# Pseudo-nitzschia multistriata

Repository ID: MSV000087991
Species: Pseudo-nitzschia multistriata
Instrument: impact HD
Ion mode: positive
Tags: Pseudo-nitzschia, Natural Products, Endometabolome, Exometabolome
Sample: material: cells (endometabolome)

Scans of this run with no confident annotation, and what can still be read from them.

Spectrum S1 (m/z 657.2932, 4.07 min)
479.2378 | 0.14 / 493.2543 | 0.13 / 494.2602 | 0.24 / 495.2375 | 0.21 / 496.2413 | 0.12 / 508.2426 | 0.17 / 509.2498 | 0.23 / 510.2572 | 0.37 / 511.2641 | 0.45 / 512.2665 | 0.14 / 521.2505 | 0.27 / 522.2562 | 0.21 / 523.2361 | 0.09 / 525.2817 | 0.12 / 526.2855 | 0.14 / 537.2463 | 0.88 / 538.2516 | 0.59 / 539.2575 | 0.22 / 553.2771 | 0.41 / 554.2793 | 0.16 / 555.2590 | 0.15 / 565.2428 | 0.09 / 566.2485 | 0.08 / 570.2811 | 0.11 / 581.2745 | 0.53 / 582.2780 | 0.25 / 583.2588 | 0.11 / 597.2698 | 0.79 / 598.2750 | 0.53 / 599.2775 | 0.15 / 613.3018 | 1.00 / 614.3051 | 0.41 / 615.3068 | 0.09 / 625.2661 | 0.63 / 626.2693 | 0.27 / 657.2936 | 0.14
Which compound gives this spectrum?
Ion formula probably C36H41N4O8+. This ion alone may not settle the call. Estimated probability 0.70.
Fragment ions: 657.2936 = precursor; 625.2661 = C35H37N4O7+ loss of CH4O; 613.3018 = C35H41N4O6+ loss of CO2; 597.2698 = C34H37N4O6+ loss of C2H4O2; 581.2745 = C34H37N4O5+ loss of C2H4O3; 566.2485 = C30H36N3O8+ loss of C6H5N; 565.2428 = C33H33N4O5+ loss of C3H8O3; 555.2590 = C32H35N4O5+; 537.2463 = C29H35N3O7+•; 521.2505 = C29H35N3O6+•; 508.2426 = C28H34N3O6+; 494.2602 = C35H32N3+; 479.2378 = C24H35N2O8+

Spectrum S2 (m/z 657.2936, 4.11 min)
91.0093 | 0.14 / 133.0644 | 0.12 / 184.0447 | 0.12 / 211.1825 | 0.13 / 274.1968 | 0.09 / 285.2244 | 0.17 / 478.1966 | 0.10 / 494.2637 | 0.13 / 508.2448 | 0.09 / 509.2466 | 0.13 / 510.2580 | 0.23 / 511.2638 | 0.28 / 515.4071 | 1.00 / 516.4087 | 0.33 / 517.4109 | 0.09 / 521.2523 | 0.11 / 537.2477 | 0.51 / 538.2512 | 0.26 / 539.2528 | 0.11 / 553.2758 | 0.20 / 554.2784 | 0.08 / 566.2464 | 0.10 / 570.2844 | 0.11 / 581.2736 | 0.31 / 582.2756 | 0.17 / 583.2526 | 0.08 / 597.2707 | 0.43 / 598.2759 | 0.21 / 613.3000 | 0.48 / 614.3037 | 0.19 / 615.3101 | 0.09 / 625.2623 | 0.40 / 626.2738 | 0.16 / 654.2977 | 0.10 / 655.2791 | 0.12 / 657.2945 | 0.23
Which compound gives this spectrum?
Ion formula probably C36H41N4O8+. This ion alone may not settle the call.

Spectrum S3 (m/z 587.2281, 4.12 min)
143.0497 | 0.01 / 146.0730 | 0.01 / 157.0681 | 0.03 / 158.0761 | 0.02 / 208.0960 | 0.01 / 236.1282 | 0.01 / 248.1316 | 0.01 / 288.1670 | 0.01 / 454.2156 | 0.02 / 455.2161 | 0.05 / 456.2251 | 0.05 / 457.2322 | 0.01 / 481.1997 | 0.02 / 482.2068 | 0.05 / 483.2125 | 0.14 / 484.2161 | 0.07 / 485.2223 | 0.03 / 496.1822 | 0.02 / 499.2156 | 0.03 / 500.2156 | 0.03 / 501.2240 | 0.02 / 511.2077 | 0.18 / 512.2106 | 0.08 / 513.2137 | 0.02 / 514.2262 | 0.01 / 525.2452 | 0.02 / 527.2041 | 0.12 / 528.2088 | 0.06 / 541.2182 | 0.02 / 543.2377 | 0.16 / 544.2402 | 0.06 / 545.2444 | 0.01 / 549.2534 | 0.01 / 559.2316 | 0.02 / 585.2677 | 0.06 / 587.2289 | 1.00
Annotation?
Precursor loses CO to 559.2316, CO2 to 543.2377.

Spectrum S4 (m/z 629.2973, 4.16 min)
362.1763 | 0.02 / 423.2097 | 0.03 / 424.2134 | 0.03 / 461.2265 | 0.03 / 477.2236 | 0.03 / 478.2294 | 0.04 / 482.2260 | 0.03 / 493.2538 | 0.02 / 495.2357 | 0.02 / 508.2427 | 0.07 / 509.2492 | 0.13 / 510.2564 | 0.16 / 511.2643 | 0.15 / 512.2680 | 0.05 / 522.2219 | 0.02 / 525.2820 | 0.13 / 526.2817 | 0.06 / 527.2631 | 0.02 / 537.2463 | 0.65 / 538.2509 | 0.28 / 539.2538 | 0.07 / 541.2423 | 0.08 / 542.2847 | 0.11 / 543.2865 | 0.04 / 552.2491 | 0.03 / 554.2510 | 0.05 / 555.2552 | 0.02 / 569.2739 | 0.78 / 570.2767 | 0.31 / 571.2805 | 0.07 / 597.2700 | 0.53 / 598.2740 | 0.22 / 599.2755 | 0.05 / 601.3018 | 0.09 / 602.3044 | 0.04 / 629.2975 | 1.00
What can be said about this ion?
Precursor loses CO to 601.3018, CH4O to 597.2700, C2H4O2 to 569.2739.

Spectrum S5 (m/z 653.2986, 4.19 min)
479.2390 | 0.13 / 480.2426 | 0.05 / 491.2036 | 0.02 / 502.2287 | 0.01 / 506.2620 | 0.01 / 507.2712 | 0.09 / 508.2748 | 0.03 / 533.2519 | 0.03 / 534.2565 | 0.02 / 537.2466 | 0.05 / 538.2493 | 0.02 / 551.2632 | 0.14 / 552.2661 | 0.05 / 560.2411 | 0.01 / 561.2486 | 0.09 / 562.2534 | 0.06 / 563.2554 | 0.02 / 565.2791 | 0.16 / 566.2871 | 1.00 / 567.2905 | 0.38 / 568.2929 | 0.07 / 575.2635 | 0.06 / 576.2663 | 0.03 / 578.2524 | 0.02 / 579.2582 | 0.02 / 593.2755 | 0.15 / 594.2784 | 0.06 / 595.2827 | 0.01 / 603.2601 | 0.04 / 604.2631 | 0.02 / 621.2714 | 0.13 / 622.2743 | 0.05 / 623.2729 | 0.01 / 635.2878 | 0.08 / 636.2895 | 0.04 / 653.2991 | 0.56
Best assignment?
C37H41N4O7+; most likely C37H40N4O7 as [M+H]+. No structure assigned.

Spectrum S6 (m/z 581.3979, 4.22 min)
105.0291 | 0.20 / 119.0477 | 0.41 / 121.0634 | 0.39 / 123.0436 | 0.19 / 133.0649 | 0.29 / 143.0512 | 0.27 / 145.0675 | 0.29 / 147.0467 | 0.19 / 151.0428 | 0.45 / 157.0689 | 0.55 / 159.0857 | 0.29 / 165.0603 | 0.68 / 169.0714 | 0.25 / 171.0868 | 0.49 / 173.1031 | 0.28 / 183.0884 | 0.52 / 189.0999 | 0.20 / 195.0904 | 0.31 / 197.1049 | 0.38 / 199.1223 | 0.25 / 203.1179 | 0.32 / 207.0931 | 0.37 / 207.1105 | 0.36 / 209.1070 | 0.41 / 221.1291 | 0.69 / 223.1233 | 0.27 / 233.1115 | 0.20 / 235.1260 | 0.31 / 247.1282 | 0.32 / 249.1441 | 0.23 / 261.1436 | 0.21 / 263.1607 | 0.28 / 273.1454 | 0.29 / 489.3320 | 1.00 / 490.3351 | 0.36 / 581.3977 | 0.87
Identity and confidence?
Small ions: 173.1031 C6H13N4O2+, 123.0436 C7H7O2+.

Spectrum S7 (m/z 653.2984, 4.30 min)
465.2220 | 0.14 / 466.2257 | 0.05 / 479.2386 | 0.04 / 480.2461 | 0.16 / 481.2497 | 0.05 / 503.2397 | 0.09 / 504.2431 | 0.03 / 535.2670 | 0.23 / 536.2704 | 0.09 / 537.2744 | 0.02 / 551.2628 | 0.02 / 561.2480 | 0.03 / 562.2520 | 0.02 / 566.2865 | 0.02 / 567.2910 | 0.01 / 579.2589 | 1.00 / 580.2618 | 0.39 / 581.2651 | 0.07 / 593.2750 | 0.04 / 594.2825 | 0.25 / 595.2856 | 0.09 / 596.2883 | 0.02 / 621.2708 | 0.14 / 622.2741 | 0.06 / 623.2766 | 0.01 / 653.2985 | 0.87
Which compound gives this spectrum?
C37H41N4O7+; most likely C37H40N4O7 as [M+H]+. No structure assigned. Estimated probability 0.78.
Fragment ions: 653.2985 = precursor; 621.2708 = C36H37N4O6+ loss of CH4O; 594.2825 = C35H38N4O5+•; 593.2750 = C35H37N4O5+ loss of C2H4O2; 579.2589 = C34H35N4O5+ loss of C3H6O2; 535.2670 = C30H37N3O6+•; 465.2220 = C35H29O+
Ranked candidates for C37H40N4O7 [M+H]+: C=Cc1c2[nH]c(c1C)C=C1N=C(C(=C(O)C(=O)OC)C3=NC(=CC4=NC(=C2)C(C)=C4CC)C(C)=C3C(=O)OC)C(CCC(=O)OC)C1C 0.13; not listed 0.87

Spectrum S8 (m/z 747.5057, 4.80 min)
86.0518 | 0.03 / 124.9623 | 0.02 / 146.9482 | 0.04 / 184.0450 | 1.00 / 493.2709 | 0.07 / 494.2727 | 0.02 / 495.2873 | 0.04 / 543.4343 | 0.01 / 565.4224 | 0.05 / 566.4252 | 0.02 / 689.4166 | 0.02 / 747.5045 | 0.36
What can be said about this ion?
Formula candidates: C40H73N2NaO7P+ (score 0.11, explains 79%).

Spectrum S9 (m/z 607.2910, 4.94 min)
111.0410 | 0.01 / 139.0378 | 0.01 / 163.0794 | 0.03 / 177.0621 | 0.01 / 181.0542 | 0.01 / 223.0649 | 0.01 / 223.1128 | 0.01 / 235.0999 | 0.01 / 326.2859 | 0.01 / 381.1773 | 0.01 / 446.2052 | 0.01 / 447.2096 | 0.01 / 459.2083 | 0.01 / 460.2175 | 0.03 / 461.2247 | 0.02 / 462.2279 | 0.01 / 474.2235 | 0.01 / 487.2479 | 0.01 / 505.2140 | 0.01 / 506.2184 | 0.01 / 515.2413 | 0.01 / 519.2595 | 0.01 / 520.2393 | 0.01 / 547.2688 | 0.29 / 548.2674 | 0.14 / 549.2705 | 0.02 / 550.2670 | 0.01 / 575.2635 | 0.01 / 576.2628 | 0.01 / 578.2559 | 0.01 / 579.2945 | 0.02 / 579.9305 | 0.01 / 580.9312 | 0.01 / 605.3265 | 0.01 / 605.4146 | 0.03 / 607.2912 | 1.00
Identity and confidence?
Ion formula probably C36H39N4O5+. This scan alone may not settle the call. Estimated probability 0.72.
Fragment ions: 607.2912 = precursor; 575.2635 = C35H35N4O4+ loss of CH4O; 548.2674 = C35H36N2O4+•; 547.2688 = C34H35N4O3+ loss of C2H4O2

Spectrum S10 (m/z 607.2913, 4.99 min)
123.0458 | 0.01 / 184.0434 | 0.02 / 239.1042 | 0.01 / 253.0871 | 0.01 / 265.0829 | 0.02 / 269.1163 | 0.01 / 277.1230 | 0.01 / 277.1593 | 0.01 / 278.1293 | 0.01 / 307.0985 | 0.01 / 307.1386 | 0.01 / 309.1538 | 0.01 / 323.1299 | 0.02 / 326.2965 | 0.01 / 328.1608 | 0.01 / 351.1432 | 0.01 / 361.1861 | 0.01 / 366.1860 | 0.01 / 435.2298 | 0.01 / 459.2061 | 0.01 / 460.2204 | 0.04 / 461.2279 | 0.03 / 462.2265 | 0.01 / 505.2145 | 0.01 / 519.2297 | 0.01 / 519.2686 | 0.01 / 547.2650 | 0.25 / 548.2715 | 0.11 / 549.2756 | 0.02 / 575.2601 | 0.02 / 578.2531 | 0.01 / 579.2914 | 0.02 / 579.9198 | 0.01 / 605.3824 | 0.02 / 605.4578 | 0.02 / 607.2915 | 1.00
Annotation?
Ion formula probably C36H39N4O5+. This scan alone may not settle the call.

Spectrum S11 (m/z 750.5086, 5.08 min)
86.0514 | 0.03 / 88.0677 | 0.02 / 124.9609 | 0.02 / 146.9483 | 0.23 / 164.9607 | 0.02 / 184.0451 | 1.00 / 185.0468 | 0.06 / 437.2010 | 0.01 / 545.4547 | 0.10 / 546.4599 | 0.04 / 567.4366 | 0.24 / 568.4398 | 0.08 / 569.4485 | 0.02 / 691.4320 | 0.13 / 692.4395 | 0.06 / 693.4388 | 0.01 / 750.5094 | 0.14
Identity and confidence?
Precursor loses C3H9N to 691.4320. Formula candidates: C42H73NO8P+ (score 0.79, explains 83%). If right, neutral C42H72NO8P, [M+H]+. Assuming C42H73NO8P+: main product ions: 691.4320 C39H64O8P+, 567.4366 C30H64O7P+, 545.4547 C35H61O4+, 146.9483 C3O5P+.

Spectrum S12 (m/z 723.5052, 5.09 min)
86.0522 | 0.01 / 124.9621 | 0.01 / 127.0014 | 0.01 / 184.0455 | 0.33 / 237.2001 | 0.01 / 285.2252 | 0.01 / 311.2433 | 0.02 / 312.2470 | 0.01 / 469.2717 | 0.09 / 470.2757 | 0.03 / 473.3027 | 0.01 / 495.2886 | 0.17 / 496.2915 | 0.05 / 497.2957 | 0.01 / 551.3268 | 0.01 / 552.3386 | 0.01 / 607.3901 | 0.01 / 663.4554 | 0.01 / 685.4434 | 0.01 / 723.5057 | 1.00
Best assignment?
Ion formula probably C39H72NaO10+. This scan alone may not settle the call.

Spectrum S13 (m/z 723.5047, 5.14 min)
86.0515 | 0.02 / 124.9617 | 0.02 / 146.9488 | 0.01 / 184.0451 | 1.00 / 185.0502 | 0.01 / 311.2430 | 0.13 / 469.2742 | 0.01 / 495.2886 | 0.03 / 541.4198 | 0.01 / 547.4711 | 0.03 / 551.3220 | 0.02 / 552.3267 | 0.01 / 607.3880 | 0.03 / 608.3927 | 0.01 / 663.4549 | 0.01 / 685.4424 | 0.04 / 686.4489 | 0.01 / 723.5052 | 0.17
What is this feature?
Ion formula probably C39H72NaO10+. This scan alone may not settle the call. Some main peaks are unassigned, so the spectrum may be mixed.

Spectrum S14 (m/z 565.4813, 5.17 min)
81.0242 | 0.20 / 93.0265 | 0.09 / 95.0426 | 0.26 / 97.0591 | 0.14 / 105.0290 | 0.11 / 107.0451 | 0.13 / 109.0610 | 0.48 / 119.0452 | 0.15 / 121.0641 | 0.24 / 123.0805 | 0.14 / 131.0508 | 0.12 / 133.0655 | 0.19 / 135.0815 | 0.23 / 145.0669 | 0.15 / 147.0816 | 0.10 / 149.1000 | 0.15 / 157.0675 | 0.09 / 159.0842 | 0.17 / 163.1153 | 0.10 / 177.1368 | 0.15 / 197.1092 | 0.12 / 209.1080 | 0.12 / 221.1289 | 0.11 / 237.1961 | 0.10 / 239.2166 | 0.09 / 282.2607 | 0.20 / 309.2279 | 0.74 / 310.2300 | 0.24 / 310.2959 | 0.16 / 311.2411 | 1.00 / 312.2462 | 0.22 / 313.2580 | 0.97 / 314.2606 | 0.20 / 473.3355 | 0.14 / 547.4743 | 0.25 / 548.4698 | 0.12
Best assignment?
Small ions: 123.0805 C8H11O+.

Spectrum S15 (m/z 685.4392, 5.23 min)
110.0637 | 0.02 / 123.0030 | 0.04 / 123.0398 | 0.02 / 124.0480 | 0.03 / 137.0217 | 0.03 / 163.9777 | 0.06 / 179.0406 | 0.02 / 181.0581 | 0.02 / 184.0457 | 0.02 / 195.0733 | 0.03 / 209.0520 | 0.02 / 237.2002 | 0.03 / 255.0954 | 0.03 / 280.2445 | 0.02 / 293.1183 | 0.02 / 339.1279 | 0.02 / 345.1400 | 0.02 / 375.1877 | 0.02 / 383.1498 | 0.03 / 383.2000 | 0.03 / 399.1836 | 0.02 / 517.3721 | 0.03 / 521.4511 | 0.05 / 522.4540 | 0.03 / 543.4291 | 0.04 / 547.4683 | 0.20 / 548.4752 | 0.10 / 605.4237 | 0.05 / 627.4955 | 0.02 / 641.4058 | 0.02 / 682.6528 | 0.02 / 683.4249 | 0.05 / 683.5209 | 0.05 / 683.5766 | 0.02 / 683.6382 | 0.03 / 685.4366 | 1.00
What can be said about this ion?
Ion formula probably C42H63NaO4P+. This ion alone may not settle the call.

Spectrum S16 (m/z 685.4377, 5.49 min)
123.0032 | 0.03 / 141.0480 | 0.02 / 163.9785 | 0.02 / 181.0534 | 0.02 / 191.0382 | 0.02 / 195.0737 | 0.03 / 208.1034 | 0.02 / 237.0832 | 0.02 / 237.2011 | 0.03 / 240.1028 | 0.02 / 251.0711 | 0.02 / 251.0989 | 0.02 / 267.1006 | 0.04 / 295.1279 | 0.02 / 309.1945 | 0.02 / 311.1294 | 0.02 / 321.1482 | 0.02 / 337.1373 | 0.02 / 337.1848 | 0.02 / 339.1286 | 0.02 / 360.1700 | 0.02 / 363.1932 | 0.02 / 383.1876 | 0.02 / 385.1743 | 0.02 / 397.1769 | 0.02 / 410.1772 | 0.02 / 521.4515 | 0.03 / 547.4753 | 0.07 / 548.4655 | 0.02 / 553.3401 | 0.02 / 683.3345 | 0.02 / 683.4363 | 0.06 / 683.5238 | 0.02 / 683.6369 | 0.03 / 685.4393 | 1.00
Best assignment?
Ion formula C42H63NaO4P+; adduct and structure open. This ion alone may not settle the call.
